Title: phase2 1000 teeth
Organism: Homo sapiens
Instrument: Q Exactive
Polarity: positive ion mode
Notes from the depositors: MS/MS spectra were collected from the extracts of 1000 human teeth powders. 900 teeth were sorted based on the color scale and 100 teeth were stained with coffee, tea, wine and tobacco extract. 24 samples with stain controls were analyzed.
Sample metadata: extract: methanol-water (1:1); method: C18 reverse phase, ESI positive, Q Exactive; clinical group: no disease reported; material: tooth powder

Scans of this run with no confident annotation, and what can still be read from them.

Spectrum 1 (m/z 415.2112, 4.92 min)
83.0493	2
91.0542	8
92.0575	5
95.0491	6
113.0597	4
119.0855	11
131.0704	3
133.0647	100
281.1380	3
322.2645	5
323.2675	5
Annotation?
[M+H]+ of C24H30O6; a weak lead is Dimethyldibenzylidene sorbitol, Cc1ccc(C2OC3COC(c4ccc(C)c(C)c4)OC3C(C(O)CO)O2)cc1C or something close to it.
Candidates for C24H30O6 [M+H]+, with the chance of each: Dimethyldibenzylidene sorbitol, Cc1ccc(C2OC3COC(c4ccc(C)c(C)c4)OC3C(C(O)CO)O2)cc1C 0.24 | Cc1cc(C)cc(C2OC3COC(c4cc(C)cc(C)c4)OC3C(C(O)CO)O2)c1 0.08 | CCc1ccc(C2OC3COC(c4ccc(CC)cc4)OC3C(C(O)CO)O2)cc1 0.06 | Cc1ccc(C2OC3COC(c4ccc(C)cc4C)OC3C(C(O)CO)O2)c(C)c1 0.05 | Cc1ccc(C2OCC(C(O)C(O)C3COC(c4ccc(C)c(C)c4)O3)O2)cc1C 0.05 | none of these 0.52

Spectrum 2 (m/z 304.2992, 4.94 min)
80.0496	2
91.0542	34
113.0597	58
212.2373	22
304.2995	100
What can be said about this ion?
Composition C21H38N+; not identified further.

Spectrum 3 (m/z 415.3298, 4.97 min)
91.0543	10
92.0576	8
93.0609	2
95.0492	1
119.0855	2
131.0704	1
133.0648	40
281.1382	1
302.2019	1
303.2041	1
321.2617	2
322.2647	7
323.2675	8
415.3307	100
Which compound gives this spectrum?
Small ions: 119.0855 C9H11+, 91.0543 C7H7+. Commonly read as 91.0543 (benzyl or tropylium), though other structures fit. Ranked ion formulas (unconfirmed): C26H43N2O2+, score 0.13. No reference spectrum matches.

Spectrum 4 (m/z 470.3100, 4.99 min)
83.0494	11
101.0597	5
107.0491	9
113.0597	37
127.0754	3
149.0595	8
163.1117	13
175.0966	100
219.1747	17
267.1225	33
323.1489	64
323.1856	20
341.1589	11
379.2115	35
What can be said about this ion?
Likely formula C25H40O7 ([M+NH4]+, ion C25H44NO7+).
Candidates for C25H40O7 [M+NH4]+, with the chance of each: CCC(=O)OCC(CO)(CO)COC(=O)CCc1cc(C(C)(C)C)c(O)c(C(C)(C)C)c1 (in silico) 0.20 | none of these 0.80

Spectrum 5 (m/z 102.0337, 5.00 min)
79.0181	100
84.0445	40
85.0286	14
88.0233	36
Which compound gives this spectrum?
No confident formula. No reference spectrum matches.

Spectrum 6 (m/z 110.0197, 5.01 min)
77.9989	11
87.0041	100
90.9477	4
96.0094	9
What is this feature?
Likely magnesium adduct ion: MgC2H4N3O+. A better scan would help confirm this.

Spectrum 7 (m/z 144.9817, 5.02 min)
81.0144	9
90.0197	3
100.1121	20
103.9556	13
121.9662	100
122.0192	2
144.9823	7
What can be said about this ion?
Likely inorganic or metal-containing ion. A better scan would help confirm this.

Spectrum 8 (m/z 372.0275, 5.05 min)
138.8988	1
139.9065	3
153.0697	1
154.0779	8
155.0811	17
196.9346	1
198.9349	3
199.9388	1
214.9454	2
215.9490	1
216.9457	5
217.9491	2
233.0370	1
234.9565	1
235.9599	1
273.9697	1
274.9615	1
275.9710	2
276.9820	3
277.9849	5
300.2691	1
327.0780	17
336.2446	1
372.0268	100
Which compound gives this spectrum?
Likely inorganic or metal-containing ion.

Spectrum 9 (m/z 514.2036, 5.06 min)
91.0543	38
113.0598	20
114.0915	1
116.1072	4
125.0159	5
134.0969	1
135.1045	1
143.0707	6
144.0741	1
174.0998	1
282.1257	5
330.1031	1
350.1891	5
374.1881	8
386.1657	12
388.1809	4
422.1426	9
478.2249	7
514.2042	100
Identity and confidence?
Small ions: 143.0707 C7H11O3+, 116.1072 C6H14NO+, 113.0598 C6H9O2+, 91.0543 C7H7+. Commonly read as 91.0543 (benzyl or tropylium), though other structures fit. No confident formula. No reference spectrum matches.

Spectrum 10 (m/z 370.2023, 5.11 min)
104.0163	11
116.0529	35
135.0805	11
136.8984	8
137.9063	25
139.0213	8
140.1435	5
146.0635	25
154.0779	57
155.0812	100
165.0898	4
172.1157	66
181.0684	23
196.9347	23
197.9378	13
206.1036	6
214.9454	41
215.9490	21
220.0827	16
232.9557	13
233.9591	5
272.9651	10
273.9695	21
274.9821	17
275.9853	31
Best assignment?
Tentative composition C22H28NO4+.

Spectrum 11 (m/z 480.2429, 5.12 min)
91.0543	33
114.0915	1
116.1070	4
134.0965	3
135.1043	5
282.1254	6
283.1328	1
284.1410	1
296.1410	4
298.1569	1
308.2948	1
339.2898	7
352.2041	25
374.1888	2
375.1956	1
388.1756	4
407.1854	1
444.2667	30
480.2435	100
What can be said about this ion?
Mass differences fit HCl to 444.2667. Small ions: 134.0965 C9H12N+, 116.1070 C6H14NO+, 91.0543 C7H7+. Commonly read as 91.0543 (benzyl or tropylium), though other structures fit. No confident formula. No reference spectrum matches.

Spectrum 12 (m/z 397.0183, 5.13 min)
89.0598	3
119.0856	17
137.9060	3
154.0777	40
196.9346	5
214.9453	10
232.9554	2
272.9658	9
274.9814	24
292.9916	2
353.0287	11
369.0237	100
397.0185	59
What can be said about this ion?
Mass differences fit CO to 369.0237, CO2 to 353.0287. Small ions: 119.0856 C9H11+. Ranked ion formulas (unconfirmed): C19H14BrN2O3+, score 0.15. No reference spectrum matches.

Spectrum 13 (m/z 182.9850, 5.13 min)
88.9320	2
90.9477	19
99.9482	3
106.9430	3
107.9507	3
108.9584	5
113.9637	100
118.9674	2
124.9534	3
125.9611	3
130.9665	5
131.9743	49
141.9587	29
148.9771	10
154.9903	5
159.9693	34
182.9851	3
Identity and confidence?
Likely inorganic or metal-containing ion.

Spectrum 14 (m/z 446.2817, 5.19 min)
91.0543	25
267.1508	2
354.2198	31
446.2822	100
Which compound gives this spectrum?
Tentatively Strepthonium A, CC(C)(C)CC(C)(C)c1ccc(OCCOCC[N+](C)(C)Cc2ccccc2)c(Cl)c1 (C27H41ClNO2, [M]+). Likely class: Benzene and substituted derivatives.
Candidates for C27H41ClNO2 [M]+, with the chance of each: Strepthonium A, CC(C)(C)CC(C)(C)c1ccc(OCCOCC[N+](C)(C)Cc2ccccc2)c(Cl)c1 0.65 | none of these 0.35

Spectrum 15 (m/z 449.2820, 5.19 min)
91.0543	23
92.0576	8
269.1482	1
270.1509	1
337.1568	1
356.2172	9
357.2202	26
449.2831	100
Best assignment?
Small ions: 91.0543 C7H7+. Commonly read as 91.0543 (benzyl or tropylium), though other structures fit. Ranked ion formulas (unconfirmed): C25H41N2O3S+, score 0.13. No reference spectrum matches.

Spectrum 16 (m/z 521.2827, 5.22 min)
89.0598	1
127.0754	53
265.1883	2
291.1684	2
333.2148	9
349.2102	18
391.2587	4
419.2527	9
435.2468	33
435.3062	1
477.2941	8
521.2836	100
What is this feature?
Mass differences fit CO2 to 477.2941. [M+Na]+ of C25H42N2O8; a weak lead is C=C(C)C(=O)OCC(C)OC(=O)NCC(C)(C)CC(C)CCNC(=O)OCC(C)OC(=O)C(=C)C or something close to it.
